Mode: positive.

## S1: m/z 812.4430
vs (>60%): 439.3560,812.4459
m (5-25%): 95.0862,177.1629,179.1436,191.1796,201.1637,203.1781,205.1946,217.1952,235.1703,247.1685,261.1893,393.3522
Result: C41H66NO15+; most likely C41H62O15 as [M+NH4]+. No structure assigned.
Peaks: m/z 812.4459 C41H66NO15+ precursor | m/z 439.3560 C30H47O2+ | m/z 393.3522 C29H45+ | m/z 247.1685 C16H23O2+ | m/z 235.1703 C15H23O2+ | m/z 217.1952 C16H25+ | m/z 205.1946 C15H25+ | m/z 201.1637 C15H21+ | m/z 191.1796 C14H23+ | m/z 179.1436 C12H19O+ | m/z 177.1629 C13H21+ | m/z 95.0862 C7H11+
Structure candidates for C41H62O15 [M+NH4]+, most likely first: 48% Betavulgaroside IV, CC1(C)CCC2(C(=O)O)CCC3(C)C(=CCC4C5(C)CCC(OC6OC(C(=O)O)C(O)C(OC(OCC(=O)O)C(O)C(=O)O)C6O)C(C)(C)C5CCC43C)C2C1 | 9% CC1C(OC2OC(C(=O)O)C(O)C(O)C2OC2OC(C(=O)O)C(O)C(O)C2O)CCC2(C)C1CCC1(C)C2CC=C2C3CC(C)(C(=O)O)CCC3(C)CCC21C | 43% other

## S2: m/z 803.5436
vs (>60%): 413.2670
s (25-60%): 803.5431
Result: Tentative composition C48H76NaO8+.
Peaks: m/z 803.5431 C48H76NaO8+ precursor | m/z 413.2670 C24H38NaO4+

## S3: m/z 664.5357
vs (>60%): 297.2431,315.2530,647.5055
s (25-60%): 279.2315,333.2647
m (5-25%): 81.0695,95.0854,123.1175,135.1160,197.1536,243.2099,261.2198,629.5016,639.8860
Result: Tentative composition C36H74NO9+.
Peaks: m/z 315.2530 C18H35O4+ | m/z 297.2431 C18H33O3+ | m/z 279.2315 C18H31O2+ | m/z 243.2099 C18H27+ | m/z 197.1536 C12H21O2+ | m/z 135.1160 C10H15+ | m/z 123.1175 C9H15+ | m/z 95.0854 C7H11+ | m/z 81.0695 C6H9+

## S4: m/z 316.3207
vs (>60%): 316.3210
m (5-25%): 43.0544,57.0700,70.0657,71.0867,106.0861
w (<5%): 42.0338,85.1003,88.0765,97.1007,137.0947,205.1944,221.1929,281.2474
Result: C19H42NO2+; most likely C19H41NO2 as [M+H]+. No structure assigned.
Peaks: m/z 316.3210 C19H42NO2+ precursor | m/z 106.0861 C4H12NO2+ | m/z 97.1007 C7H13+ | m/z 88.0765 C4H10NO+ | m/z 85.1003 C6H13+ | m/z 70.0657 C4H8N+ | m/z 57.0700 C4H9+ | m/z 43.0544 C3H7+ | m/z 42.0338 C2H4N+
Structure candidates for C19H41NO2 [M+H]+, most likely first: 30% 2-[2-hydroxyethyl(pentadecyl)amino]ethanol, CCCCCCCCCCCCCCCN(CCO)CCO | 4% 2-[2-hydroxyethyl(13-methyltetradecyl)amino]ethanol, CC(C)CCCCCCCCCCCCN(CCO)CCO | 66% other

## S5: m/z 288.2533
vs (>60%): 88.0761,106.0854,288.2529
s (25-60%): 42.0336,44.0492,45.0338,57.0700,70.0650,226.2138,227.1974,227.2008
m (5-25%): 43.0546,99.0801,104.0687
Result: Tentatively Lauryl diethanolamide, CCCCCCCCCCCC(=O)N(CCO)CCO or a related isomer (C16H33NO3, [M+H]+).
Peaks: m/z 288.2529 C16H34NO3+ precursor | m/z 227.2008 C14H27O2+ | m/z 106.0854 C4H12NO2+ | m/z 99.0801 C6H11O+ | m/z 88.0761 C4H10NO+ | m/z 70.0650 C4H8N+ | m/z 57.0700 C4H9+ | m/z 45.0338 C2H5O+ | m/z 44.0492 C2H6N+ | m/z 43.0546 C3H7+ | m/z 42.0336 C2H4N+
Structure candidates for C16H33NO3 [M+H]+, most likely first: 56% Lauryl diethanolamide, CCCCCCCCCCCC(=O)N(CCO)CCO | 44% other

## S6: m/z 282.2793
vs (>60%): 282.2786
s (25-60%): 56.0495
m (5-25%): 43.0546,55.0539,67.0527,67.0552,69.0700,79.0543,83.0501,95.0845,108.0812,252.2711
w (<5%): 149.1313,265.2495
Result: Composition C18H36NO+; not identified further.
Peaks: m/z 282.2786 C18H36NO+ precursor | m/z 108.0812 C7H10N+ | m/z 83.0501 C5H7O+ | m/z 79.0543 C6H7+ | m/z 69.0700 C5H9+ | m/z 67.0552 C5H7+ | m/z 56.0495 C3H6N+ | m/z 55.0539 C4H7+ | m/z 43.0546 C3H7+

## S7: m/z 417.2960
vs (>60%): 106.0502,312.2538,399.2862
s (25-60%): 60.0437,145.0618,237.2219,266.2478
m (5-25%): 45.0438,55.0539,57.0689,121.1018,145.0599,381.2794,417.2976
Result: C21H41N2O6+; most likely C21H40N2O6 as [M+H]+. No structure assigned. Class: Carboxylic acids and derivatives.
Peaks: m/z 417.2976 C21H41N2O6+ precursor | m/z 399.2862 C21H39N2O5+ | m/z 312.2538 C18H34NO3+ | m/z 266.2478 C17H32NO+ | m/z 237.2219 C16H29O+ | m/z 145.0618 C5H9N2O3+ | m/z 145.0599 C5H9N2O3+ | m/z 121.1018 C9H13+ | m/z 106.0502 C3H8NO3+ | m/z 60.0437 C2H6NO+ | m/z 55.0539 C4H7+
Structure candidates for C21H40N2O6 [M+H]+, most likely first: 11% CCCCCCCCCCCCCC(O)CC(=O)NCC(=O)NC(CO)C(=O)O (in silico) | 89% other

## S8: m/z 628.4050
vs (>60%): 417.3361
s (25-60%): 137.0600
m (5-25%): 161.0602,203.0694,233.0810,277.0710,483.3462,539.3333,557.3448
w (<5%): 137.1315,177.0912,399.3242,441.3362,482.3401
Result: Tentative composition C33H58NO10+.
Peaks: m/z 483.3462 C31H47O4+ | m/z 417.3361 C27H45O3+ | m/z 277.0710 C14H13O6+ | m/z 233.0810 C13H13O4+ | m/z 203.0694 C12H11O3+ | m/z 177.0912 C11H13O2+ | m/z 161.0602 C10H9O2+ | m/z 137.0600 C8H9O2+

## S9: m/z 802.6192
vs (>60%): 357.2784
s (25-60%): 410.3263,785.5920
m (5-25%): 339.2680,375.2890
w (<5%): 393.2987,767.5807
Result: Tentative composition C48H84NO8+.
Peaks: m/z 785.5920 C48H81O8+ | m/z 410.3263 C24H44NO4+ | m/z 375.2890 C24H39O3+ | m/z 357.2784 C24H37O2+ | m/z 339.2680 C24H35O+

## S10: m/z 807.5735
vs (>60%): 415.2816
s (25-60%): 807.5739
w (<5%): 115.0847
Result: Tentative composition C48H80NaO8+. This ion alone may not settle the call.
Peaks: m/z 807.5739 C48H80NaO8+ precursor | m/z 415.2816 C24H40NaO4+

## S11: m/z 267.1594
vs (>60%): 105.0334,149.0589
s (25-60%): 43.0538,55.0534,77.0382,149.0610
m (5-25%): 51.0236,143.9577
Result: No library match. No confident formula. By mass alone: 77.0382 C6H5+, 43.0538 C3H7+.

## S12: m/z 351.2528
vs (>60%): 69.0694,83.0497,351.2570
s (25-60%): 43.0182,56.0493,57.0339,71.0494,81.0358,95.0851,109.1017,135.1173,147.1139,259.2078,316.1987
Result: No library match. No confident formula. By mass alone: 135.1173 C10H15+, 95.0851 C7H11+, 71.0494 C4H7O+, 57.0339 C3H5O+, 56.0493 C3H6N+, 43.0182 C2H3O+.

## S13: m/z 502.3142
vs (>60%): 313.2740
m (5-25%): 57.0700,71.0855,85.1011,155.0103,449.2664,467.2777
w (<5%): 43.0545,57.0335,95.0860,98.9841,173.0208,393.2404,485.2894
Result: Likely the lipid LPG 16:0 (C22H45O9P, [M+NH4]+).
Peaks: m/z 467.2777 C22H44O8P+ | m/z 449.2664 C22H42O7P+ | m/z 313.2740 C19H37O3+ | m/z 155.0103 C3H8O5P+ | m/z 98.9841 H4O4P+ | m/z 85.1011 C6H13+ | m/z 71.0855 C5H11+ | m/z 57.0700 C4H9+

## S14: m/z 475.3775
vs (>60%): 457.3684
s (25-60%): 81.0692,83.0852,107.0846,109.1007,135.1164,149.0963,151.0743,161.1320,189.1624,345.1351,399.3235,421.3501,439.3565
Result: Tentative composition C30H51O4+.

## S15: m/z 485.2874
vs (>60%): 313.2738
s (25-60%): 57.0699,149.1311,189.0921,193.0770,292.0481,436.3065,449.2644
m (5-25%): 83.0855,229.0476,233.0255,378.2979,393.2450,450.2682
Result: Tentatively the lipid LPG 16:0 (C22H45O9P, [M+H]+).
Peaks: m/z 313.2738 C19H37O3+ | m/z 229.0476 C6H14O7P+ | m/z 189.0921 C12H13O2+ | m/z 83.0855 C6H11+ | m/z 57.0699 C4H9+

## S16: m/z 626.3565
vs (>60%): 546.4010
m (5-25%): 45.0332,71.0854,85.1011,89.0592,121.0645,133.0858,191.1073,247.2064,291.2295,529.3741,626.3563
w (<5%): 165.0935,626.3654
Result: Tentative composition C29H56NO11S+. This spectrum alone may not be enough to confirm it.
Peaks: m/z 626.3563 C29H56NO11S+ precursor | m/z 546.4010 C29H56NO8+ | m/z 529.3741 C29H53O8+ | m/z 247.2064 C17H27O+ | m/z 191.1073 C12H15O2+ | m/z 165.0935 C7H17O2S+ | m/z 133.0858 C6H13O3+ | m/z 121.0645 C8H9O+ | m/z 89.0592 C4H9O2+ | m/z 85.1011 C6H13+ | m/z 71.0854 C5H11+ | m/z 45.0332 C2H5O+

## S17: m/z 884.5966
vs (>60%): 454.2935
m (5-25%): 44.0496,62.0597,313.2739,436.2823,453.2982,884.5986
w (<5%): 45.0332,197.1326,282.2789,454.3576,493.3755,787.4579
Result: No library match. No confident formula. By mass alone: 62.0597 C2H8NO+, 44.0496 C2H6N+.

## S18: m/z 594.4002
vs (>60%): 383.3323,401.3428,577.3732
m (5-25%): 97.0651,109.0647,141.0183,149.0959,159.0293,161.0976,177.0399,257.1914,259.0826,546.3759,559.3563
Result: C33H56NO8+; most likely C33H52O8 as [M+NH4]+. No structure assigned.

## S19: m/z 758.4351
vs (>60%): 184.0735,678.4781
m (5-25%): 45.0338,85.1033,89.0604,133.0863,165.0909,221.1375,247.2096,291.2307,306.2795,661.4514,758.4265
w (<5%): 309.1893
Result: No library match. No confident formula. Precursor loses SO3 to 678.4781. By mass alone: 133.0863 C6H13O3+, 45.0338 C2H5O+.

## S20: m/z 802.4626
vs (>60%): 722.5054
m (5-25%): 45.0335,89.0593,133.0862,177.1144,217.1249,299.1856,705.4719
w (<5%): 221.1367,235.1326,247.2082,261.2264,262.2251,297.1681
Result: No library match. No confident formula. Precursor loses SO3 to 722.5054. By mass alone: 133.0862 C6H13O3+, 89.0593 C4H9O2+, 45.0335 C2H5O+.

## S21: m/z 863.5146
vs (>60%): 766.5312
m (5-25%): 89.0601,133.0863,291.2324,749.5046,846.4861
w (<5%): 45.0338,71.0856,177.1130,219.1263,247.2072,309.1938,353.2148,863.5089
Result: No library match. No confident formula. By mass alone: 133.0863 C6H13O3+, 89.0601 C4H9O2+.

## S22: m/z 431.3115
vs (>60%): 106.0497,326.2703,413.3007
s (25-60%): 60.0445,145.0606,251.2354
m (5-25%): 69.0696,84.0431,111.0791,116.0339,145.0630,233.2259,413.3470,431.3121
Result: C22H43N2O6+; most likely C22H42N2O6 as [M+H]+. No structure assigned.
Peaks: m/z 431.3121 C22H43N2O6+ precursor | m/z 413.3007 C22H41N2O5+ | m/z 233.2259 C17H29+ | m/z 145.0606 C5H9N2O3+ | m/z 116.0339 C4H6NO3+ | m/z 106.0497 C3H8NO3+ | m/z 69.0696 C5H9+ | m/z 60.0445 C2H6NO+
Structure candidates for C22H42N2O6 [M+H]+, most likely first: 21% N-3-hydroxy-13-methyl-hexadecanoyl glycyl-serine, CC(C)CCCCCCCCCCCC(O)CC(=O)NCC(=O)NC(CO)C(=O)O | 4% CCCCCCCCCCCCCCC(O)CC(=O)NCC(=O)NC(CO)C(=O)O (in silico) | 75% other

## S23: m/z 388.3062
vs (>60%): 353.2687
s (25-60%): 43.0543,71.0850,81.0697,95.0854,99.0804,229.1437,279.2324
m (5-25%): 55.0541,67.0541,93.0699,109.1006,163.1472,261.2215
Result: C21H42NO5+; most likely C21H38O5 as [M+NH4]+. No structure assigned.
Peaks: m/z 353.2687 C21H37O4+ | m/z 279.2324 C18H31O2+ | m/z 261.2215 C18H29O+ | m/z 229.1437 C12H21O4+ | m/z 109.1006 C8H13+ | m/z 99.0804 C6H11O+ | m/z 95.0854 C7H11+ | m/z 93.0699 C7H9+ | m/z 81.0697 C6H9+ | m/z 71.0850 C5H11+ | m/z 67.0541 C5H7+ | m/z 55.0541 C4H7+ | m/z 43.0543 C3H7+

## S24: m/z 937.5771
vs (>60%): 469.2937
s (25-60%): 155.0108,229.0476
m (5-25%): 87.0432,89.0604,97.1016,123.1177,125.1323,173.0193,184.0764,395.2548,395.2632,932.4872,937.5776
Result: Tentative composition C49H87NaO13P+.
Peaks: m/z 937.5776 C49H87NaO13P+ precursor | m/z 395.2632 C19H39O8+ | m/z 125.1323 C9H17+ | m/z 123.1177 C9H15+ | m/z 97.1016 C7H13+ | m/z 87.0432 C4H7O2+

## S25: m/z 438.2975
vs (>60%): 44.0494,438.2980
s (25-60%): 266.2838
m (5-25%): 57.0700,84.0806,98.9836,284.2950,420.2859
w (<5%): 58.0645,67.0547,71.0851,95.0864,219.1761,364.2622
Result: Likely the lipid LPE O-16:1 (C21H44NO6P, [M+H]+).
Peaks: m/z 438.2980 C21H45NO6P+ precursor | m/z 284.2950 C18H38NO+ | m/z 266.2838 C18H36N+ | m/z 98.9836 H4O4P+ | m/z 84.0806 C5H10N+ | m/z 57.0700 C4H9+ | m/z 44.0494 C2H6N+

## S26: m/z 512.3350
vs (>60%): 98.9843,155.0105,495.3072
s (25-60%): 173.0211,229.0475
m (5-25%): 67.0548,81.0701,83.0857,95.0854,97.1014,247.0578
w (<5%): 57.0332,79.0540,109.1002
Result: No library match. Tentative formulas, best first: C24H51NO8P+ 0.81; C29H47NNaO5+ 0.16. Assuming C24H51NO8P+: assigned ions: 495.3072 C24H48O8P+, 247.0578 C6H16O8P+, 229.0475 C6H14O7P+, 173.0211 C3H10O6P+, 155.0105 C3H8O5P+, 109.1002 C8H13+, 98.9843 H4O4P+, 97.1014 C7H13+, 95.0854 C7H11+, 83.0857 C6H11+, 81.0701 C6H9+, 79.0540 C6H7+, 67.0548 C5H7+, 57.0332 C3H5O+.

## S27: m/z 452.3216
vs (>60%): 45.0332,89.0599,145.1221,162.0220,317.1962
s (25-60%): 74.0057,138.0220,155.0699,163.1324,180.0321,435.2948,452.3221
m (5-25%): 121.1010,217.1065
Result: Tentative composition C22H46NO8+.
Peaks: m/z 452.3221 C22H46NO8+ precursor | m/z 435.2948 C22H43O8+ | m/z 217.1065 C10H17O5+ | m/z 163.1324 C8H19O3+ | m/z 155.0699 C8H11O3+ | m/z 145.1221 C8H17O2+ | m/z 121.1010 C9H13+ | m/z 89.0599 C4H9O2+ | m/z 45.0332 C2H5O+

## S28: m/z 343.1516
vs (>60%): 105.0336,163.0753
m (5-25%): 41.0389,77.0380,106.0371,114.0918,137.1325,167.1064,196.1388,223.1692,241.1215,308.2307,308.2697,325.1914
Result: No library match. No confident formula. By mass alone: 137.1325 C10H17+, 114.0918 C6H12NO+, 41.0389 C3H5+.

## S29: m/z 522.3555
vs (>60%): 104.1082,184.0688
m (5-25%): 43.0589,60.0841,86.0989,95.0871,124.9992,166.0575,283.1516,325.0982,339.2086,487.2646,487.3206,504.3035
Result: Tentative composition C26H53NO7P+. This spectrum alone may not be enough to confirm it.
